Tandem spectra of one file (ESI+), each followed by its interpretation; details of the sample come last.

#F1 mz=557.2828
strong (>30%): 385.293 [C22H41O5+] 539.269
medium (5-30%): 293.216 311.221 [C18H31O4+] 403.247 [C24H35O5+] 465.197 521.321 540.272
weak (<5%): 367.334 512.371
Probably LPG 22:6, C28H45O9P, as [M+H]+. A better scan would help confirm this. RT = 2.9 min

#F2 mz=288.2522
strong (>30%): 106.064 [C7H8N+]
medium (5-30%): 88.091 227.121 270.145 271.078
Tentative composition C16H34NO3+. A better scan would help confirm this. RT = 3.0 min.
Chance of each structure for C16H33NO3 [M+H]+: Lauryl diethanolamide, CCCCCCCCCCCC(=O)N(CCO)CCO 21% | not listed 79%

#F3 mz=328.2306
strong (>30%): 133.085 [C6H13O3+] 283.173 [C12H27O7+ (C2H7N lost)]
medium (5-30%): 98.984 117.072 134.089 177.111 [C8H17O4+] 195.122 [C8H19O5+] 239.148 [C10H23O6+ (C4H11NO lost)]
weak (<5%): 174.991 328.226
C14H34NO7+; most likely C14H30O7 as [M+NH4]+. No structure assigned. Class: Organooxygen compounds. RT = 3.1 min.
Chance of each structure for C14H30O7 [M+NH4]+: CCOCCOCCOCCOCCOCCOCCO 47% | not listed 53%

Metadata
Organism: Mus musculus
Strain: C57BL/6J
Material: lung
Method: LC-MS/MS lipidomics, HSS T3 column, Velos Orbitrap, positive mode
Study: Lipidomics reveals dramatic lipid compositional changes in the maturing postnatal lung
